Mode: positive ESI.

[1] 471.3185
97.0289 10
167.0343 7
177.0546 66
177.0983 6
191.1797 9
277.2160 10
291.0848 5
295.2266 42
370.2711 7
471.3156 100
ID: By mass alone: 97.0289 C5H5O2+. Retention time: 328 s.

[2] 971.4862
85.0289 32 C4H5O2+
129.0548 19 C6H9O3+
141.0184 18 C6H5O4+
159.0286 12 C6H7O5+
275.1640 16 C17H23O3+
405.3155 15 C29H41O+
423.3244 21 C29H43O2+
433.3127 11 C30H41O2+
451.3201 87 C30H43O3+
469.3310 100 C30H45O4+
ID: [M+H]+ of C48H74O20; a weak lead is CC1OC(OC2C(OC3C(OC4CCC5(C)C(CCC6(C)C5CC=C5C7CC(C)(C(=O)O)CC(=O)C7(C)CCC56C)C4(C)CO)OC(C(=O)O)C(O)C3O)OC(CO)C(O)C2O)C(O)C(O)C1O or something close to it. (p = 0.51). Retention time: 331 s.

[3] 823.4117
141.0183 35 C6H5O4+
145.0493 13 C6H9O4+
163.0596 15 C6H11O5+
187.1495 13
205.1579 15 C14H21O+
409.2739 18 C27H37O3+
431.2947 13 C30H39O2+
437.3037 15 C29H41O3+
449.3050 94 C30H41O3+
467.3158 100 C30H43O4+
ID: Ion C42H63O16+, likely [M+H]+ of C42H62O16; structure open. (p = 0.81). Retention time: 331 s.
Chance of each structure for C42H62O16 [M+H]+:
  CC1(C(=O)O)CC(=O)C2(C)CCC3(C)C(=C2C1)C=CC1C2(C)CCC(OC4OC(C(=O)O)C(O)C(O)C4OC4OC(CO)C(O)C(O)C4O)C(C)(CO)C2CCC13C (in silico) (13%)
  something else (87%)

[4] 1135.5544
85.0290 34 C4H5O2+
149.1323 24 C11H17+
177.1637 36 C13H21+
189.1637 33 C14H21+
237.1480 30 C14H21O3+
407.3300 25 C29H43O+
435.3262 39 C30H43O2+
441.3363 66 C29H45O3+
453.3361 100 C30H45O3+
471.3485 56 C30H47O4+
ID: [M+H]+ of C54H86O25; a weak lead is CC1OC(OC2C(O)C(CO)OC(OC3C(O)C(OC4C(O)CC5(C)C(CCC6(C)C5CC=C5C7CC(C)(C)CCC7(C(=O)OC7OC(CO)C(O)C(O)C7O)CCC56C)C4(C)CO)OC(C(=O)O)C3O)C2O)C(O)C(O)C1O or something close to it. (p = 0.52). Retention time: 332 s.

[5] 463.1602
135.0440 28 C8H7O2+
151.0750 2
163.0389 14 C9H7O3+
163.0751 4 C10H11O2+
273.1119 20 C16H17O4+
283.0966 3
301.0707 35 C16H13O6+
301.1069 100 C17H17O5+
ID: Best ion formula, uncertain: C23H27O10+. (p = 0.55). Retention time: 333 s.

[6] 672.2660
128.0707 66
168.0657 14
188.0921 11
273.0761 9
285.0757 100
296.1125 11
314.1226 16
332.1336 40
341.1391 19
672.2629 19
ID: Ranked ion formulas (unconfirmed): C34H42NO13+, score 0.14. Retention time: 333 s.

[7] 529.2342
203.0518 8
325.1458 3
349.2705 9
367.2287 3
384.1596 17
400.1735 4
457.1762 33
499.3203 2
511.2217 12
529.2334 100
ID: Losses from the precursor: H2O to 511.2217. Ranked ion formulas (unconfirmed): C26H38N2NaO6S+, score 0.30. Retention time: 334 s.

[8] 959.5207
85.0289 38 C4H5O2+
109.1014 23 C8H13+
129.0547 23 C6H9O3+
141.0181 27 C6H5O4+
147.0652 14 C6H11O4+
189.1637 13 C14H21+
203.1792 19 C15H23+
421.3463 45 C30H45O+
439.3569 100 C30H47O2+
457.3675 34 C30H49O3+
ID: [M+H]+ of C48H78O19; a weak lead is soyasaponin A3, CC1OC(OC2C(OC3C(OC4CCC5(C)C(CCC6(C)C5CC=C5C7CC(C)(C)C(O)C(O)C7(C)CCC56C)C4(C)CO)OC(C(=O)O)C(O)C3O)OC(CO)C(O)C2O)C(O)C(O)C1O or something close to it. (p = 0.53). Retention time: 337 s.
Chance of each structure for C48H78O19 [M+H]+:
  CC1OC(OC2C(OC3C(OC4CCC5(C)C(CCC6(C)C5CC=C5C7CC(C)(CO)CC(O)C7(C)CCC56C)C4(C)CO)OC(C(=O)O)C(O)C3O)OC(CO)C(O)C2O)C(O)C(O)C1O (20%)
  soyasaponin A3, CC1OC(OC2C(OC3C(OC4CCC5(C)C(CCC6(C)C5CC=C5C7CC(C)(C)C(O)C(O)C7(C)CCC56C)C4(C)CO)OC(C(=O)O)C(O)C3O)OC(CO)C(O)C2O)C(O)C(O)C1O (10%)
  something else (70%)

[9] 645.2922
166.0862 35 C9H12NO2+
309.1231 33 C18H17N2O3+
327.1337 100 C18H19N2O4+
359.1597 27 C19H23N2O5+
369.1442 41 C20H21N2O5+
371.1600 35 C20H23N2O5+
448.1855 27 C25H26N3O5+
460.1864 39 C26H26N3O5+
480.2134 31 C26H30N3O6+
492.2128 63 C27H30N3O6+
ID: [M+H]+ of C35H40N4O8; a weak lead is C=CC1=C(C)C(CC2=NC(=C3c4[nH]c(Cc5[nH]c(C=O)c(C)c5CCO)c(C)c4C(=O)C3C(=O)OC)C(CCC(=O)O)C2C)NC1=O or something close to it. Class: Tetrapyrroles and derivatives. (p = 0.51). Retention time: 338 s.
Chance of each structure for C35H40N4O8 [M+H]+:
  C=CC1=C(C)C(CC2=NC(=C3c4[nH]c(Cc5[nH]c(C=O)c(C)c5CCO)c(C)c4C(=O)C3C(=O)OC)C(CCC(=O)O)C2C)NC1=O (30%)
  something else (70%)

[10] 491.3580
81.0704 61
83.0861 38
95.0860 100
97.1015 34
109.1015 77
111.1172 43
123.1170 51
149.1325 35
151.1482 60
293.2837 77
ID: Ranked ion formulas (unconfirmed): C26H51O8+, score 0.57. The first would be C26H50O8 as [M+H]+. Under C26H51O8+: peaks explained: 293.2837 C20H37O+, 151.1482 C11H19+, 149.1325 C11H17+, 123.1170 C9H15+, 111.1172 C8H15+, 109.1015 C8H13+, 97.1015 C7H13+, 95.0860 C7H11+, 83.0861 C6H11+, 81.0704 C6H9+. Retention time: 340 s.

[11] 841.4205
85.0289 27 C4H5O2+
109.1015 17 C8H13+
141.0182 100 C6H5O4+
159.0288 47 C6H7O5+
203.1794 18 C15H23+
407.3306 12 C29H43O+
435.3256 20 C30H43O2+
441.3362 12 C29H45O3+
453.3361 61 C30H45O3+
471.3466 25 C30H47O4+
ID: [M+H]+ of C42H64O17; a weak lead is CC12CCC3(C)C(=CCC4C5(C)CCC(OC6OC(C(=O)O)C(O)C(O)C6OC6OC(C(=O)O)C(O)C(O)C6O)C(C)(CO)C5CCC43C)C1CC(C)(C(=O)O)C(O)C2 or something close to it. (p = 0.50). Retention time: 341 s.

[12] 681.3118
97.0288 54 C5H5O2+
135.1170 12 C10H15+
167.0339 70 C8H7O4+
175.1483 8 C13H19+
177.0546 100 C10H9O3+
193.1584 10 C13H21O+
211.1690 20 C13H23O2+
245.0809 25 C14H13O4+
291.0860 63 C15H15O6+
309.0973 8 C15H17O7+
ID: Best ion formula, uncertain: C34H49O14+. (p = 0.81). Retention time: 342 s.

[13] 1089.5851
85.0289 33 C4H5O2+
129.0547 24 C6H9O3+
141.0183 17 C6H5O4+
147.0652 19 C6H11O4+
201.1638 10 C15H21+
203.1796 13 C15H23+
217.1956 10 C16H25+
405.3510 27 C30H45+
423.3619 100 C30H47O+
441.3724 9 C30H49O2+
ID: [M+H]+ of C54H88O22; a weak lead is CC1OC(OC2C(OC3C(OC4CCC5(C)C(CCC6(C)C5CC=C5C7CC(C)(C)CC(OC8OC(C)C(O)C(O)C8O)C7(C)CCC56C)C4(C)CO)OC(C(=O)O)C(O)C3O)OC(CO)C(O)C2O)C(O)C(O)C1O or something close to it. (p = 0.52). Retention time: 342 s.

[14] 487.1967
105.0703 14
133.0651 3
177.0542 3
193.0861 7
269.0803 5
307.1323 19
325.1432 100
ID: Losses from the precursor: C6H10O5 to 325.1432, C6H12O6 to 307.1323. Ranked ion formulas (unconfirmed): C26H31O9+, score 0.52. Under C26H31O9+: fragments: 325.1432 C20H21O4+, 307.1323 C20H19O3+, 269.0803 C16H13O4+, 193.0861 C11H13O3+, 105.0703 C8H9+. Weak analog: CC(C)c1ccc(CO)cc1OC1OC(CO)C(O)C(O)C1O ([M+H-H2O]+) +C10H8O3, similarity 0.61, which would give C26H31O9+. Retention time: 344 s.

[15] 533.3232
130.0500 12 C5H8NO3+
386.2689 11 C24H36NO3+
404.2794 77 C24H38NO4+
515.3117 5 C29H43N2O6+ loss of H2O
516.2963 7 C29H42NO7+ loss of NH3
533.3221 100 C29H45N2O7+ precursor
ID: Best ion formula, uncertain: C29H45N2O7+. (p = 0.68). Retention time: 345 s.

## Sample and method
Organism or sample type: Glycyrrhiza lepidota
Instrument: Orbitrap Fusion
This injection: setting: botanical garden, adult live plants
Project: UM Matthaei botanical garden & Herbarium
Keywords: Plant peptides
MassIVE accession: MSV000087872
